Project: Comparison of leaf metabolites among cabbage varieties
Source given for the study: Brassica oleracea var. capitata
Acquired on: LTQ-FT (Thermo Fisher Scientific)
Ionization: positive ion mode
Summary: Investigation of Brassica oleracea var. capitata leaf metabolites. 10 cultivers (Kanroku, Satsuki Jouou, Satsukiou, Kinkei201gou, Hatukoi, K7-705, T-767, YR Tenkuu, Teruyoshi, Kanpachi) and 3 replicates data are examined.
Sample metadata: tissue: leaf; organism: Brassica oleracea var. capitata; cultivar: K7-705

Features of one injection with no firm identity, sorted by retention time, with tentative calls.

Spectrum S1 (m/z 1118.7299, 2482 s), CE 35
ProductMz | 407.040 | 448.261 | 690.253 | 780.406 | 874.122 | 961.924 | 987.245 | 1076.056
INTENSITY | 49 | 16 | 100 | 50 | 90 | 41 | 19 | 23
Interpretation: Tentative composition C60H96N9O11+. Another ion of the same compound would help confirm this.

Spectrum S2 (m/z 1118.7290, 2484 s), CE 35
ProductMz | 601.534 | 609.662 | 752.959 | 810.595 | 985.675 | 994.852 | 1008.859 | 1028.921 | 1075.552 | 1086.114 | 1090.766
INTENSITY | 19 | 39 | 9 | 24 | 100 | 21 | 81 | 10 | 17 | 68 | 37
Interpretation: Tentative composition C60H96N9O11+. Another ion of the same compound would help confirm this. Some main peaks are unassigned, so the spectrum may be mixed.

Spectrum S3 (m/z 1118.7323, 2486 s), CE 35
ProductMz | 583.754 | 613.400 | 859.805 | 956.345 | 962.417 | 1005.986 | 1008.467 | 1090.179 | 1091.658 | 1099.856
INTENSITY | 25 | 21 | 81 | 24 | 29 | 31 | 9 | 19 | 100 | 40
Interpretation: Tentative composition C60H96N9O11+. Another ion of the same compound would help confirm this. Some main peaks are unassigned, so the spectrum may be mixed.

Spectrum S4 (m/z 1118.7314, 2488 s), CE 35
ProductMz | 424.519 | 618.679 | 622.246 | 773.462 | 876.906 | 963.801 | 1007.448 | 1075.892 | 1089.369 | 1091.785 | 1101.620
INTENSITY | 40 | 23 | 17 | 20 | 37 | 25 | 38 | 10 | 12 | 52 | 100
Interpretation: Tentative composition C60H96N9O11+. Another ion of the same compound would help confirm this. Some main peaks are unassigned, so the spectrum may be mixed.

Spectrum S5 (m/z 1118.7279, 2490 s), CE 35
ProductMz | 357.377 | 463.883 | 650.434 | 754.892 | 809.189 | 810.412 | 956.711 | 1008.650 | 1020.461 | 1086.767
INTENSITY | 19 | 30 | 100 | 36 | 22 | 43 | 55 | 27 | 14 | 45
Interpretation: Tentative composition C60H96N9O11+. Another ion of the same compound would help confirm this.

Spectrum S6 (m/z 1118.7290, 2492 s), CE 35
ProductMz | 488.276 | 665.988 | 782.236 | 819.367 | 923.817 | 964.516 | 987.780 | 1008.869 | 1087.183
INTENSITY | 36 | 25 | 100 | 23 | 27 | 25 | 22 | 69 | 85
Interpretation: Tentative composition C60H96N9O11+. Another ion of the same compound would help confirm this. Some main peaks are unassigned, so the spectrum may be mixed.

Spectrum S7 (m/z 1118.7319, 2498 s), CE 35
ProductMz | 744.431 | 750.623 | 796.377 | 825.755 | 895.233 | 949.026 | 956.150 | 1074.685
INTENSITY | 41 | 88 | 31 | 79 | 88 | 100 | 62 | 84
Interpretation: Tentative composition C60H96N9O11+. Another ion of the same compound would help confirm this.

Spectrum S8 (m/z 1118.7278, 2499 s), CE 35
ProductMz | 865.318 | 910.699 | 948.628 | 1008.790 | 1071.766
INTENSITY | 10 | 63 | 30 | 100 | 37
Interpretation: Tentative composition C60H96N9O11+. Another ion of the same compound would help confirm this. Some main peaks are unassigned, so the spectrum may be mixed.

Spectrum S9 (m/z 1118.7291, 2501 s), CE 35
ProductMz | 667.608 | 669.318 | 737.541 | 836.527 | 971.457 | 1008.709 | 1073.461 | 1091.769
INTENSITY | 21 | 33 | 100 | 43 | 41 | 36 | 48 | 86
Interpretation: Tentative composition C60H96N9O11+. Another ion of the same compound would help confirm this.

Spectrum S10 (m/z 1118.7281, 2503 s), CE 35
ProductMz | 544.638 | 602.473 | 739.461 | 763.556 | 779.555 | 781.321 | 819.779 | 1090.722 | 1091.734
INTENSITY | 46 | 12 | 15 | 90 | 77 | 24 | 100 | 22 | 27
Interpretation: Tentative composition C60H96N9O11+. Another ion of the same compound would help confirm this. Some main peaks are unassigned, so the spectrum may be mixed.

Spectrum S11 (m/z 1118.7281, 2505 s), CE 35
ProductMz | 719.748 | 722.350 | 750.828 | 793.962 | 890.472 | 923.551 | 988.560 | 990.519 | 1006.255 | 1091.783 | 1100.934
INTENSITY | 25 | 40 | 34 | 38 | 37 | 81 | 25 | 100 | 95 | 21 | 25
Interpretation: Tentative composition C60H96N9O11+. Another ion of the same compound would help confirm this. Some main peaks are unassigned, so the spectrum may be mixed.

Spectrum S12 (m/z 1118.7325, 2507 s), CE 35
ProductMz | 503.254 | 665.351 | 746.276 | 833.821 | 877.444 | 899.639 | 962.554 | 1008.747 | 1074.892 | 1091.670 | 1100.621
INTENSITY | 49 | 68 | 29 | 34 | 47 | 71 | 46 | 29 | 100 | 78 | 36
ion | - | - | - | - | C44H61N8O11+ | - | C51H76N7O11+ (loss of C9H20N2) | - | - | - | -
Interpretation: Tentative composition C60H96N9O11+. Another ion of the same compound would help confirm this.

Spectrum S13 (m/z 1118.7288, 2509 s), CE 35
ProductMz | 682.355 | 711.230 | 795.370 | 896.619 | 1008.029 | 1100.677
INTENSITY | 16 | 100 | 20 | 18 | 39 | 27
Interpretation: Tentative composition C60H96N9O11+. Another ion of the same compound would help confirm this. Some main peaks are unassigned, so the spectrum may be mixed.

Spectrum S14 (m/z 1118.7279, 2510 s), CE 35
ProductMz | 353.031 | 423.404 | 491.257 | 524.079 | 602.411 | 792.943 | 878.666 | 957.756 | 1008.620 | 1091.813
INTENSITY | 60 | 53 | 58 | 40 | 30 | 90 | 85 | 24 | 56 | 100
ion | - | C25H51N4O+ | - | - | - | - | - | - | - | -
Interpretation: Tentative composition C60H96N9O11+. Another ion of the same compound would help confirm this.

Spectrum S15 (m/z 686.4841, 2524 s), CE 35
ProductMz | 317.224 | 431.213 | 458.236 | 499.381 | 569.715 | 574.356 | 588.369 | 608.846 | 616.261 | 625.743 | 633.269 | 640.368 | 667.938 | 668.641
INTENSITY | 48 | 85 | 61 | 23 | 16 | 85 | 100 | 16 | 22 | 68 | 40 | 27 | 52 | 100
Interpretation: Tentative composition C38H70O8P+. The selected precursor is its M+1 isotope peak.

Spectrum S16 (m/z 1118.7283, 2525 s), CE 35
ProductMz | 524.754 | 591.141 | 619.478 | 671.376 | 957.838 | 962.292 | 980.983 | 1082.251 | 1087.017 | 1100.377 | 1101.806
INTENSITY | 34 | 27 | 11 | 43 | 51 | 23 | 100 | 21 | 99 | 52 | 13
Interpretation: Tentative composition C60H96N9O11+. Another ion of the same compound would help confirm this. Some main peaks are unassigned, so the spectrum may be mixed.

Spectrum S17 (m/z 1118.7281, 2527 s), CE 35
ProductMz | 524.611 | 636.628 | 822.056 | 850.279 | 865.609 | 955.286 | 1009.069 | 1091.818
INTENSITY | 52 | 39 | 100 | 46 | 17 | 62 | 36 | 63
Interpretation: Tentative composition C60H96N9O11+. Another ion of the same compound would help confirm this. Some main peaks are unassigned, so the spectrum may be mixed.

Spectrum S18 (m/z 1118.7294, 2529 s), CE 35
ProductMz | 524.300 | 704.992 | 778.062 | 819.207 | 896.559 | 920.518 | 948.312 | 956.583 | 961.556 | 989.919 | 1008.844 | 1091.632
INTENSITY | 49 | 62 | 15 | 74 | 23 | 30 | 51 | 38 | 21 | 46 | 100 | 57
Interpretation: Tentative composition C60H96N9O11+. Another ion of the same compound would help confirm this. Some main peaks are unassigned, so the spectrum may be mixed.

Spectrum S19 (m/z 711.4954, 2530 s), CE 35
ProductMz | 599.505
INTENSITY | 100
ion | C39H67O4+ (loss of CH5O4P)
Interpretation: Tentative composition C40H72O8P+.
Candidates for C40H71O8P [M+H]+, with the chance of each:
0.20 CCCCCC=CCC=CCCCCCCCC(=O)OCC(COP(=O)(O)OC)OC(=O)CCCCCCCC=CCC=CCCCCC
0.07 CCC=CCC=CCC=CCCCCCCCC(=O)OC(COC(=O)CCCCCCCC=CCCCCCCCC)COP(=O)(O)OC
0.07 CCC=CCC=CCC=CCCCCCCCCCC(=O)OC(COC(=O)CCCCCCCC=CCCCCCC)COP(=O)(O)OC
0.07 CCC=CCC=CCC=CCCCCCC(=O)OC(COC(=O)CCCCCCCCCC=CCCCCCCCC)COP(=O)(O)OC
0.05 CCCCC=CCC=CCCCCCCCC(=O)OCC(COP(=O)(O)OC)OC(=O)CCCCCCCC=CCC=CCCCCCC
0.54 something else

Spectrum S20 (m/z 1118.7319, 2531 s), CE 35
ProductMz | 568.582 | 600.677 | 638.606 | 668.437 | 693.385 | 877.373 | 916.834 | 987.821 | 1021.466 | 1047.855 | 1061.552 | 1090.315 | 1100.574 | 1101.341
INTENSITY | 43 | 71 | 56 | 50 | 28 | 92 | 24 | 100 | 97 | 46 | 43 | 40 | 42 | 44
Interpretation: Tentative composition C60H96N9O11+. Another ion of the same compound would help confirm this. Some main peaks are unassigned, so the spectrum may be mixed.

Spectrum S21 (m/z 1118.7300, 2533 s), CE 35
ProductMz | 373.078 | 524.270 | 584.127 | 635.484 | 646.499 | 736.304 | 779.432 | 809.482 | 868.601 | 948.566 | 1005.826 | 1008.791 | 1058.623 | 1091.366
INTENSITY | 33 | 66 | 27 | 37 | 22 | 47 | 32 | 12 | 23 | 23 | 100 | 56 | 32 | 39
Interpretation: Tentative composition C60H96N9O11+. Another ion of the same compound would help confirm this. Some main peaks are unassigned, so the spectrum may be mixed.

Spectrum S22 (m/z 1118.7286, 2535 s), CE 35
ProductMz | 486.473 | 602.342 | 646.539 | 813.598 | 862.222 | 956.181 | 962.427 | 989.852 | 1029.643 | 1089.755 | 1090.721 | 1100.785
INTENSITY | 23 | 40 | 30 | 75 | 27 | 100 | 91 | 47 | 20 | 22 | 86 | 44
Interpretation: Tentative composition C60H96N9O11+. Another ion of the same compound would help confirm this. Some main peaks are unassigned, so the spectrum may be mixed.

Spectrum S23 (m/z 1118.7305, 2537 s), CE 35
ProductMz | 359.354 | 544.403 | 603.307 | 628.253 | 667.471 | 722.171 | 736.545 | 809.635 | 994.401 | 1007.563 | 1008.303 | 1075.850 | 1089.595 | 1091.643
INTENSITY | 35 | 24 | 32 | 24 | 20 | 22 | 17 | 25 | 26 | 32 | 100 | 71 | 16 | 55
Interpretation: Tentative composition C60H96N9O11+. Another ion of the same compound would help confirm this. Some main peaks are unassigned, so the spectrum may be mixed.

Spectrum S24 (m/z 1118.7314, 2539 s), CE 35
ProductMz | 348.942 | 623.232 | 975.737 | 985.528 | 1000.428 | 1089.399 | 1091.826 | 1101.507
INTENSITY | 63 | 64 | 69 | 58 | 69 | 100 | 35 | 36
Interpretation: Tentative composition C60H96N9O11+. Another ion of the same compound would help confirm this. Some main peaks are unassigned, so the spectrum may be mixed.

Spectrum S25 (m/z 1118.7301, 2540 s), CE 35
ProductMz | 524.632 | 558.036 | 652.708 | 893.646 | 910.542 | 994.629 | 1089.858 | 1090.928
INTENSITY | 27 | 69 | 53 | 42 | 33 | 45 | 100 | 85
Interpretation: Tentative composition C60H96N9O11+. Another ion of the same compound would help confirm this. Some main peaks are unassigned, so the spectrum may be mixed.

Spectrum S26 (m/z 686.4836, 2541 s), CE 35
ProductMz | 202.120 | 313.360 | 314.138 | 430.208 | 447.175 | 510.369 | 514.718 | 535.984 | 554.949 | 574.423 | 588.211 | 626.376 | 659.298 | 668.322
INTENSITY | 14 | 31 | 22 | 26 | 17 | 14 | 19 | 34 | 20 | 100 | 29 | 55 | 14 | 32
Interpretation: Tentative composition C38H70O8P+. The selected precursor is its M+1 isotope peak.

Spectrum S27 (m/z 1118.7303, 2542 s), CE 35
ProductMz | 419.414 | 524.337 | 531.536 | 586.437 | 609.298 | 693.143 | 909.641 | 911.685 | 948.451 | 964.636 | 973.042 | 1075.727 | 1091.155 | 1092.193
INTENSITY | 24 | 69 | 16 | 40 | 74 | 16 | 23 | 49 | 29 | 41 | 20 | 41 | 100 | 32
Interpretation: Tentative composition C60H96N9O11+. Another ion of the same compound would help confirm this. Some main peaks are unassigned, so the spectrum may be mixed.

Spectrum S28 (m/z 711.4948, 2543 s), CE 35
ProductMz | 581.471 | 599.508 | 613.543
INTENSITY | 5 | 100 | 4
ion | C35H66O4P+ (loss of C5H6O4) | C39H67O4+ (loss of CH5O4P) | -
Interpretation: Tentative composition C40H72O8P+.
Candidates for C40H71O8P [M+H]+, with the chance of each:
0.18 CCCCCC=CCC=CCCCCCCCC(=O)OCC(COP(=O)(O)OC)OC(=O)CCCCCCCC=CCC=CCCCCC
0.06 CCC=CCC=CCC=CCCCCCCCCCC(=O)OC(COC(=O)CCCCCCCC=CCCCCCC)COP(=O)(O)OC
0.05 CCC=CCC=CCC=CCCCCCCCC(=O)OC(COC(=O)CCCCCCCC=CCCCCCCCC)COP(=O)(O)OC
0.04 CCC=CCC=CCC=CCCCCCC(=O)OC(COC(=O)CCCCCCCCCC=CCCCCCCCC)COP(=O)(O)OC
0.04 CCCCC=CCCCCCCCC(=O)OCC(COP(=O)(O)OC)OC(=O)CCCCCCCCC=CCC=CCC=CCCCCC
0.63 something else

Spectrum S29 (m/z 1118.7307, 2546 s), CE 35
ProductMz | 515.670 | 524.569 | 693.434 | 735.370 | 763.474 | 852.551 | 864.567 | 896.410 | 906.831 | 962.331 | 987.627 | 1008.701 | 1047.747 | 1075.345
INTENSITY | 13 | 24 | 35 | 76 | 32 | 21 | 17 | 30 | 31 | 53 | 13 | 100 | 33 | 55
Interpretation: Tentative composition C60H96N9O11+. Another ion of the same compound would help confirm this.
